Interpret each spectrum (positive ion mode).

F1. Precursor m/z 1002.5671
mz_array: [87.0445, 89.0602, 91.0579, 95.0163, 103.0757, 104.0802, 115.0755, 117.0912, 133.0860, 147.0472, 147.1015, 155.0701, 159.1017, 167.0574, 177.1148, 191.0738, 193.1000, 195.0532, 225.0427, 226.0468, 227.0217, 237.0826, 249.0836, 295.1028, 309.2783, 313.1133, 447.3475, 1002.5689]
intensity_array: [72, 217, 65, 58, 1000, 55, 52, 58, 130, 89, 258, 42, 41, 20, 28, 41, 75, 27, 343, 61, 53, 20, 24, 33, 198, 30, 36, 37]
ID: Fragments with one fitting formula: 89.0602 C4H9O2+, 87.0445 C4H7O2+. Possible markers: 89.0602 (polyethylene glycol unit). Formula: undetermined. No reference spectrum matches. RT = 8.2 min

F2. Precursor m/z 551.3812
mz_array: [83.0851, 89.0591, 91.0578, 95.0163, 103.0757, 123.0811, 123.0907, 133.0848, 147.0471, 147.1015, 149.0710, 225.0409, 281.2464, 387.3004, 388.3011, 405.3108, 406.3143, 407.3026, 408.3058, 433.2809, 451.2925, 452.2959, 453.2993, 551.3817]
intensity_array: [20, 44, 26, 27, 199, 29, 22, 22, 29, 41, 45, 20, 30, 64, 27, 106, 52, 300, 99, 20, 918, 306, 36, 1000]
assignment: [null, null, null, null, "C5H11O2+", null, null, null, null, "C7H15O3+", null, null, null, null, null, null, null, null, null, null, "C26H40N2NaO3+", null, null, "C32H52N2NaO4+ (precursor)"]
ID: Tentative composition C32H52N2NaO4+. This ion alone may not settle the call. RT = 8.2 min

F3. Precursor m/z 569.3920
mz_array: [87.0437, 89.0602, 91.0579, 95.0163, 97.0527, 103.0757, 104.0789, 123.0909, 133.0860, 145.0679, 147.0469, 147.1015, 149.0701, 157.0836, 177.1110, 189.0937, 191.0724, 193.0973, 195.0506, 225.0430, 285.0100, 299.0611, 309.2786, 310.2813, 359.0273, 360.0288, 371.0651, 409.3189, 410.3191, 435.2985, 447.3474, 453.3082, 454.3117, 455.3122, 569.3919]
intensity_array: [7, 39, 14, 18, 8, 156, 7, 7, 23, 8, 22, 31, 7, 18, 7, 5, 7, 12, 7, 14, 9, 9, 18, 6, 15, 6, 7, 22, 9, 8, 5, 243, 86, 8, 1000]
assignment: [null, null, null, null, null, "C5H11O2+", null, null, null, null, null, "C7H15O3+", null, "C6H14NaO3+", null, null, null, null, null, null, null, null, null, null, null, null, null, null, null, null, null, "C26H42N2NaO3+", null, null, "C32H54N2NaO5+ (precursor)"]
ID: Tentative composition C32H54N2NaO5+. This ion alone may not settle the call. RT = 8.1 min

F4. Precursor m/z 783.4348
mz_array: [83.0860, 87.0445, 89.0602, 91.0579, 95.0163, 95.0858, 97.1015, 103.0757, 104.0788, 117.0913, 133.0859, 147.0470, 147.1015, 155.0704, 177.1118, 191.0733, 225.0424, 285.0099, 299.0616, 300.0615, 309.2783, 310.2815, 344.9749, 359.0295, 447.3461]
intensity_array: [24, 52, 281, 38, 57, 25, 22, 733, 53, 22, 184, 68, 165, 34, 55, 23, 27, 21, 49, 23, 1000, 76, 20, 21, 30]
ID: Fragments with one fitting formula: 89.0602 C4H9O2+, 87.0445 C4H7O2+. Possible markers: 89.0602 (polyethylene glycol unit). Formula: undetermined. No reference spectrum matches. RT = 8.2 min

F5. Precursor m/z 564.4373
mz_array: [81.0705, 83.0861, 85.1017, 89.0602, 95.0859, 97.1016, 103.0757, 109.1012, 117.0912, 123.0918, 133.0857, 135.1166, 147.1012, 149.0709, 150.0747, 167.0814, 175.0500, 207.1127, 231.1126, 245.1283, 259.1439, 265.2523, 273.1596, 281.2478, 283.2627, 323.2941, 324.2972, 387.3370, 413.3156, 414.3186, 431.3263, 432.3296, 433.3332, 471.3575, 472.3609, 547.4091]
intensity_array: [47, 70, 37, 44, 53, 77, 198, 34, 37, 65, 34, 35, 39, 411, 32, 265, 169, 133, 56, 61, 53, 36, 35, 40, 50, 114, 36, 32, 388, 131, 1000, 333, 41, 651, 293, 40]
assignment: ["C6H9+", "C6H11+", null, null, "C7H11+", "C7H13+", "C5H11O2+", null, null, "C7H11N2+", null, null, null, "C8H9N2O+", null, "C8H11N2O2+", "C9H7N2O2+", "C11H15N2O2+", "C13H15N2O2+", "C14H17N2O2+", "C15H19N2O2+", null, null, "C18H33O2+", "C18H35O2+", "C21H39O2+", null, null, null, null, "C26H43N2O3+", null, null, "C29H47N2O3+ (C3H11NO2 lost)", null, null]
ID: Tentative composition C32H58N3O5+. This ion alone may not settle the call. RT = 8.1 min

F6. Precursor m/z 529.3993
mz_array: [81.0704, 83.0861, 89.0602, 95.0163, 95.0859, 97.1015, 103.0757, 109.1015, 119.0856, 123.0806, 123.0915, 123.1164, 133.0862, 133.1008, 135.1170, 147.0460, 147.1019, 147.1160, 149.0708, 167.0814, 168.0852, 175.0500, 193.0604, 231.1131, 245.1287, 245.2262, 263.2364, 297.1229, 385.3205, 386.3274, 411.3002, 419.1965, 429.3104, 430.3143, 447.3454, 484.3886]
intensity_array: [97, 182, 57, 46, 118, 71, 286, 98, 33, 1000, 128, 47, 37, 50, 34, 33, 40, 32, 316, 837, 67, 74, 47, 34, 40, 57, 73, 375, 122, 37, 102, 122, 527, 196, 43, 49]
assignment: ["C6H9+", "C6H11+", null, null, "C7H11+", "C7H13+", "C5H11O2+", "C8H13+", null, "C8H11O+", "C7H11N2+", "C9H15+", null, null, null, null, "C7H15O3+", null, "C8H9N2O+", "C8H11N2O2+", null, "C9H7N2O2+", "C9H9N2O3+", null, null, null, null, null, null, null, "C26H39N2O2+", null, "C26H41N2O3+", null, "C28H47O4+ (C4H6N2 lost)", null]
ID: Tentative composition C32H53N2O4+. RT = 8.2 min

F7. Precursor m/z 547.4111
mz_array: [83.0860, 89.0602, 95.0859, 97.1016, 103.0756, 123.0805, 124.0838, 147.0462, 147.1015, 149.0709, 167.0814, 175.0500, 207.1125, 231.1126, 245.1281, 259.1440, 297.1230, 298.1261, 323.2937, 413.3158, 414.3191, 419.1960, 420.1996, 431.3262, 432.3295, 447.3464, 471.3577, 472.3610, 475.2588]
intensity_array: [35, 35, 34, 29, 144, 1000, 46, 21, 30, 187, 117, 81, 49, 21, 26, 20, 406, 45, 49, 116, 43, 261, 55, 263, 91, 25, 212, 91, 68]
assignment: [null, null, null, null, "C5H11O2+", "C8H11O+", null, null, null, "C8H9N2O+", "C8H11N2O2+", "C9H7N2O2+", "C11H15N2O2+", null, null, null, null, null, "C21H39O2+", "C26H41N2O2+", null, null, null, "C26H43N2O3+", null, null, "C29H47N2O3+ (C3H8O2 lost)", null, null]
ID: Tentative composition C32H55N2O5+. A better scan would help confirm this. RT = 8.1 min

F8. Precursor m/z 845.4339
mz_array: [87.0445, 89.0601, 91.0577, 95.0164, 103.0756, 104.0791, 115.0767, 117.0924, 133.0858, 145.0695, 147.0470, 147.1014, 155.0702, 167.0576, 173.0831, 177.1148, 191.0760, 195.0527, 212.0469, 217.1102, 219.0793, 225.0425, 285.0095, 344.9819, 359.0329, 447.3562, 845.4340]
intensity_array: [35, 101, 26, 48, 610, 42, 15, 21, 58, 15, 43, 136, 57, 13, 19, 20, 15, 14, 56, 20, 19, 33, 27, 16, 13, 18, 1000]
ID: Fragments with one fitting formula: 89.0601 C4H9O2+, 87.0445 C4H7O2+. Possible markers: 89.0601 (polyethylene glycol unit). Formula: undetermined. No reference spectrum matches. RT = 8.1 min

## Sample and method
Source: Homo sapiens
Mass spectrometer: Q Exactive
Preparation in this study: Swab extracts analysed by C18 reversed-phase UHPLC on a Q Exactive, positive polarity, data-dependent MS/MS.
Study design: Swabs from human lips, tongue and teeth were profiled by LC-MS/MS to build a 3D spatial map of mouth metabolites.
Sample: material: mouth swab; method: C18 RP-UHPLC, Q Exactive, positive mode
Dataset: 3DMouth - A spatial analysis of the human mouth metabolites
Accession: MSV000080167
